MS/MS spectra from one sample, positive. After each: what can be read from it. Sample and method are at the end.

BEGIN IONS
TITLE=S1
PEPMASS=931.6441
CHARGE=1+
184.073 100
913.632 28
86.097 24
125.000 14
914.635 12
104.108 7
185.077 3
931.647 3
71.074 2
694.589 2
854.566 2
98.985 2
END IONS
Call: Neutral losses: H2O to 913.632. Low-mass fragments fit 104.108 C5H14NO+, 86.097 C5H12N+. Observed at 582 s.

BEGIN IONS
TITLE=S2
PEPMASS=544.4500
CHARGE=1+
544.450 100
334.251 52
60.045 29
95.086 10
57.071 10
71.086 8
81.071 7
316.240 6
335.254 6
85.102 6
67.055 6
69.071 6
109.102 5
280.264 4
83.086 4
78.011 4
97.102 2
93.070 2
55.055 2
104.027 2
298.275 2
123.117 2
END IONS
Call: Low-mass fragments fit 109.102 C8H13+, 95.086 C7H11+, 85.102 C6H13+, 83.086 C6H11+, 81.071 C6H9+, 71.086 C5H11+, 69.071 C5H9+, 67.055 C5H7+, 60.045 C2H6NO+, 57.071 C4H9+. Ranked ion formulas (unconfirmed): C31H63NO4P+ (95% of fragment height). Observed at 566 s.

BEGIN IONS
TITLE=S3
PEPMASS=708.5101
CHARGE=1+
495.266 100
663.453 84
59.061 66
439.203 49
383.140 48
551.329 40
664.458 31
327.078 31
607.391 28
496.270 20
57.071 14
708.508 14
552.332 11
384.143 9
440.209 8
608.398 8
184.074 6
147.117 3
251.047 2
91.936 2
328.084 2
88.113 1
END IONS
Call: Neutral losses: C2H7N to 663.453. Low-mass fragments fit 59.061 C2H7N2+, 57.071 C4H9+. Observed at 573 s.

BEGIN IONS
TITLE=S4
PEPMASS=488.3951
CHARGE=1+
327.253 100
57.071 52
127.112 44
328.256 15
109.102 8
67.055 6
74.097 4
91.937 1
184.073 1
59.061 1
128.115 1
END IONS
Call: Ion formula probably C27H54NO6+. Observed at 568 s.
Peak formulas, by exact mass: 327.253: C19H35O4+ (C8H19NO2 lost) | 127.112: C8H15O+ | 109.102: C8H13+ | 67.055: C5H7+ | 57.071: C4H9+

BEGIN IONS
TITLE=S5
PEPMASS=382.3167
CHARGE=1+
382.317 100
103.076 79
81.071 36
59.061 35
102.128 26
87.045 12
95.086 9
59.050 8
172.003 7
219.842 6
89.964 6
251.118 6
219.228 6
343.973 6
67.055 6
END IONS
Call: Low-mass fragments fit 102.128 C6H16N+, 95.086 C7H11+, 87.045 C4H7O2+, 81.071 C6H9+, 67.055 C5H7+, 59.061 C2H7N2+, 59.050 C3H7O+. Ranked ion formulas (unconfirmed): C20H40N5O2+ (72% of fragment height). Observed at 581 s.

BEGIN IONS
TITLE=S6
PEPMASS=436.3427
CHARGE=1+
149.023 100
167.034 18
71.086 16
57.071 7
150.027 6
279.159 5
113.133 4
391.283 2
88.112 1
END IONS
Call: C26H46NO4+; most likely C26H42O4 as [M+NH4]+. No structure assigned. Likely class: Benzene and substituted derivatives. Observed at 580 s.
Candidates for C26H42O4 [M+NH4]+, with the chance of each: Dinonyl phthalate, CCCCCCCCCOC(=O)c1ccccc1C(=O)OCCCCCCCCC 0.11 | Octyl decyl phthalate, CCCCCCCCCCOC(=O)c1ccccc1C(=O)OCCCCCCCC 0.05 | 1-O-heptyl 2-O-undecyl benzene-1,2-dicarboxylate, CCCCCCCCCCCOC(=O)c1ccccc1C(=O)OCCCCCCC 0.04 | bis(2-ethylheptyl) benzene-1,2-dicarboxylate, CCCCCC(CC)COC(=O)c1ccccc1C(=O)OCC(CC)CCCCC 0.03 | other 0.77
Peak formulas, by exact mass: 279.159: C16H23O4+ (C10H23N lost) | 167.034: C8H7O4+ | 149.023: C8H5O3+ | 71.086: C5H11+ | 57.071: C4H9+

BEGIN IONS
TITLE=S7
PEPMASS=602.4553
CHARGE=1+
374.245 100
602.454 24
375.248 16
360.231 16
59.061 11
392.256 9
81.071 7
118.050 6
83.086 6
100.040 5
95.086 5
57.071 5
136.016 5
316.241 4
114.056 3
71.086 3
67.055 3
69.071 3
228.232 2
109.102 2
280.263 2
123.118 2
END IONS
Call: Low-mass fragments fit 118.050 C4H8NO3+, 100.040 C4H6NO2+, 95.086 C7H11+, 83.086 C6H11+, 81.071 C6H9+, 59.061 C2H7N2+. Observed at 565 s.

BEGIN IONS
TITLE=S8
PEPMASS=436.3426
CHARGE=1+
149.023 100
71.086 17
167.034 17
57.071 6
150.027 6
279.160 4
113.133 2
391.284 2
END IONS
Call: C26H46NO4+; most likely C26H42O4 as [M+NH4]+. No structure assigned. Likely class: Benzene and substituted derivatives. Observed at 571 s.
Candidates for C26H42O4 [M+NH4]+, with the chance of each: Dinonyl phthalate, CCCCCCCCCOC(=O)c1ccccc1C(=O)OCCCCCCCCC 0.11 | Octyl decyl phthalate, CCCCCCCCCCOC(=O)c1ccccc1C(=O)OCCCCCCCC 0.05 | 1-O-heptyl 2-O-undecyl benzene-1,2-dicarboxylate, CCCCCCCCCCCOC(=O)c1ccccc1C(=O)OCCCCCCC 0.04 | bis(2-ethylheptyl) benzene-1,2-dicarboxylate, CCCCCC(CC)COC(=O)c1ccccc1C(=O)OCC(CC)CCCCC 0.03 | other 0.77
Peak formulas, by exact mass: 279.160: C16H23O4+ (C10H23N lost) | 167.034: C8H7O4+ | 149.023: C8H5O3+ | 71.086: C5H11+ | 57.071: C4H9+

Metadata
Organism: Homo sapiens
Material: plasma
Extract: chloroform/methanol (2:1)
Title: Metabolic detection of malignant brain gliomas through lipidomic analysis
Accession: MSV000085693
